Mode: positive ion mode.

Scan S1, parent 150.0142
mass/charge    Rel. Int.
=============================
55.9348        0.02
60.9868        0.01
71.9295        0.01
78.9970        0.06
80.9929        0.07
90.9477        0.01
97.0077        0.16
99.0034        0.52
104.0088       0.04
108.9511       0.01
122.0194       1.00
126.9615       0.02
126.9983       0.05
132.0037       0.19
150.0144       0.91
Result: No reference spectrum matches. No formula scored well. Losses from the precursor: H2O to 132.0037, CO to 122.0194. RT = 1.9 min

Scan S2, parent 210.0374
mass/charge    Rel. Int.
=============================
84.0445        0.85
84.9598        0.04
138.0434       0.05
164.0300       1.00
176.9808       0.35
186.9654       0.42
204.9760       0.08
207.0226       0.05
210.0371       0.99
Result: Ion formula C7H9NNaO5+; adduct and structure open. This ion alone may not settle the call. RT = 2.7 min

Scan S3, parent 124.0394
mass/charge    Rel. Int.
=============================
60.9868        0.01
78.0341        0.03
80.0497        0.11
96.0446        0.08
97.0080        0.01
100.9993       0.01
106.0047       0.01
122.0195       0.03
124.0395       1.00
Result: Likely nicotinic acid, O=C(O)c1cccnc1 (C6H5NO2, [M+H]+). Class: Pyridines and derivatives. RT = 2.2 min.
Ranked candidates for C6H5NO2 [M+H]+: nicotinic acid, O=C(O)c1cccnc1: 0.85; something else: 0.15
Peak formulas, by exact mass: 78.0341: C5H4N+ (loss of CH2O2); 80.0497: C5H6N+ (loss of CO2); 96.0446: C5H6NO+ (loss of CO); 124.0395: C6H6NO2+ (precursor)

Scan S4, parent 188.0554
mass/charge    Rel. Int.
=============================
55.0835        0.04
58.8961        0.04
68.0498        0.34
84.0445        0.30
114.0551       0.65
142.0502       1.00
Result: Tentatively 1-(carboxymethyl)-5-oxopyrrolidine-2-carboxylic acid, O=C(O)CN1C(=O)CCC1C(=O)O (C7H9NO5, [M+H]+). Class: Carboxylic acids and derivatives. RT = 2.6 min.
Ranked candidates for C7H9NO5 [M+H]+: 1-(carboxymethyl)-5-oxopyrrolidine-2-carboxylic acid, O=C(O)CN1C(=O)CCC1C(=O)O: 0.51; O=C(O)C(=O)C1CNC(C(=O)O)C1 (in silico): 0.04; something else: 0.45
Peak formulas, by exact mass: 68.0498: C4H6N+ (loss of C3H4O5); 84.0445: C4H6NO+ (loss of C3H4O4); 114.0551: C5H8NO2+ (loss of C2H2O3); 142.0502: C6H8NO3+ (loss of CH2O2)

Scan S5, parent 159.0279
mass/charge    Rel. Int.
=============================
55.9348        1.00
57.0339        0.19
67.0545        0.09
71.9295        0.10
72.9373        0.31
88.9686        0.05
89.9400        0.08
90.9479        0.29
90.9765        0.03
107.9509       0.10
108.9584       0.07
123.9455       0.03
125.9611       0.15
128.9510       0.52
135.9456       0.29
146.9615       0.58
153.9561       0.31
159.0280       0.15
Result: Likely inorganic or metal-containing ion. RT = 1.9 min

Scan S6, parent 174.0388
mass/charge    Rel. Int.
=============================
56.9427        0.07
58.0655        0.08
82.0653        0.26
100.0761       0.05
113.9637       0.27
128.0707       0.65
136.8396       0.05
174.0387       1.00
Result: Ion formula C5H5N5NaO+; adduct and structure open. This ion alone may not settle the call. RT = 1.6 min

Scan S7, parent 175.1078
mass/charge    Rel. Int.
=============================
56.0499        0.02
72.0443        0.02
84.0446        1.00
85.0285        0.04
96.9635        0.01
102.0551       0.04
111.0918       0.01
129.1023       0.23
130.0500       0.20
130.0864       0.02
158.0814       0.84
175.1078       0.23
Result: Likely Theanine, CCNC(=O)CCC(N)C(=O)O (C7H14N2O3, [M+H]+). Class: Carboxylic acids and derivatives. RT = 2.2 min.
Ranked candidates for C7H14N2O3 [M+H]+: Theanine, CCNC(=O)CCC(N)C(=O)O: 0.88; something else: 0.12
Peak formulas, by exact mass: 84.0446: C4H6NO+ (loss of C3H9NO2); 129.1023: C6H13N2O+ (loss of CH2O2); 130.0500: C5H8NO3+ (loss of C2H7N); 158.0814: C7H12NO3+ (loss of NH3); 175.1078: C7H15N2O3+ (precursor)

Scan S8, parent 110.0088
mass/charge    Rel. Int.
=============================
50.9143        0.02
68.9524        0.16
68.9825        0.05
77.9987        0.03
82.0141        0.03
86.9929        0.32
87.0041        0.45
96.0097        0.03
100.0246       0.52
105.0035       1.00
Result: Likely magnesium adduct ion: MgC3H4NO2+. RT = 2.2 min

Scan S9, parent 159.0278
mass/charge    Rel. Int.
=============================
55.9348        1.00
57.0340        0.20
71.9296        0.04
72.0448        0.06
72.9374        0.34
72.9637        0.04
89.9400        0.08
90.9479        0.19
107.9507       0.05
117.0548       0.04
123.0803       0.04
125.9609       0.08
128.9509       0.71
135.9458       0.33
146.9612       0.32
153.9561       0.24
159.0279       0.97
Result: Likely inorganic or metal-containing ion. RT = 2.6 min

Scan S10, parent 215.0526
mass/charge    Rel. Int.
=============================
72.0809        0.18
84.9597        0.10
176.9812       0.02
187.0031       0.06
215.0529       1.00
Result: Ion formula probably C7H12NaO6+. This ion alone may not settle the call. RT = 1.6 min

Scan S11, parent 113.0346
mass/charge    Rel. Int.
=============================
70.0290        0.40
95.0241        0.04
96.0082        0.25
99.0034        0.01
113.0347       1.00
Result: Likely Uracil, O=c1cc[nH]c(=O)[nH]1 or a close isomer (C4H4N2O2, [M+H]+). Class: Diazines. RT = 2.2 min.
Ranked candidates for C4H4N2O2 [M+H]+: Uracil, O=c1cc[nH]c(=O)[nH]1: 0.49; something else: 0.51
Peak formulas, by exact mass: 70.0290: C3H4NO+ (loss of HNCO); 95.0241: C4H3N2O+ (loss of H2O); 96.0082: C4H2NO2+ (loss of NH3); 113.0347: C4H5N2O2+ (precursor)

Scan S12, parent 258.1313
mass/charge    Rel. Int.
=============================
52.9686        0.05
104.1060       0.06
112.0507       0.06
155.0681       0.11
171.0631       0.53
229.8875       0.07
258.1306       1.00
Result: Ion formula C10H21NNaO5+; adduct and structure open. A better scan would help confirm this. RT = 1.6 min.
Peak formulas, by exact mass: 155.0681: C6H12NaO3+ (loss of C4H9NO2); 171.0631: C6H12NaO4+ (loss of C4H9NO); 258.1306: C10H21NNaO5+ (precursor)

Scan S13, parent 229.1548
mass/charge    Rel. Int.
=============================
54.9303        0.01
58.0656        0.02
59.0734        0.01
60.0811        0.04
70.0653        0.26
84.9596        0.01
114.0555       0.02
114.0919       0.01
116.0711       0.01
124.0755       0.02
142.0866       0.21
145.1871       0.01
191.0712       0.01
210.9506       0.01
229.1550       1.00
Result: Tentatively Tmap, CC(C(=O)N1CCCC1C(=O)[O-])[N+](C)(C)C or a related isomer (C11H21N2O3, [M]+). RT = 2.4 min.
Ranked candidates for C11H20N2O3 [M]+: Tmap, CC(C(=O)N1CCCC1C(=O)[O-])[N+](C)(C)C: 0.40; something else: 0.60
Peak formulas, by exact mass: 58.0656: C3H8N+ (loss of C8H13NO3); 60.0811: C3H10N+ (loss of C8H11NO3); 70.0653: C4H8N+ (loss of C7H13NO3); 114.0555: C5H8NO2+ (loss of C6H13NO); 114.0919: C6H12NO+ (loss of C5H9NO2); 116.0711: C5H10NO2+ (loss of C6H11NO); 124.0755: C7H10NO+ (loss of C4H11NO2); 142.0866: C7H12NO2+ (loss of C4H9NO); 229.1550: C11H21N2O3+ (precursor)

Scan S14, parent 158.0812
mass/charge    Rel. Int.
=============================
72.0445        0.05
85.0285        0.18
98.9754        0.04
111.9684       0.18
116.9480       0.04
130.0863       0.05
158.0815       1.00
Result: Ion formula probably C7H12NO3+. May be an in-source fragment. RT = 2.2 min.
Peak formulas, by exact mass: 72.0445: C3H6NO+ (loss of C4H6O2); 85.0285: C4H5O2+ (loss of C3H7NO); 130.0863: C6H12NO2+ (loss of CO); 158.0815: C7H12NO3+ (precursor)

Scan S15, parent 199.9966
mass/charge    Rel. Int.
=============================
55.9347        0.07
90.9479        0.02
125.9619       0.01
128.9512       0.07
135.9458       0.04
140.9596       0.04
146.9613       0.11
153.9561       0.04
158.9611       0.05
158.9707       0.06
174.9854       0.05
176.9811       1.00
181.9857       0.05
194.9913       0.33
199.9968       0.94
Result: Likely inorganic or metal-containing ion. RT = 2.3 min

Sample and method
Organism: Camellia sinensis
Mass spectrometer: Thermo Q-Exactive Focus
Study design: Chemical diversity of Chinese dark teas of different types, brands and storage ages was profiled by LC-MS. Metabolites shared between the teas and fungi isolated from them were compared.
Factory: China Tea (Yunnan) Tea Industry Co. Ltd Menghai Factory
Time: 1 years storage
Material: dark tea leaves
Treatment: Pu-erh tea
Dataset: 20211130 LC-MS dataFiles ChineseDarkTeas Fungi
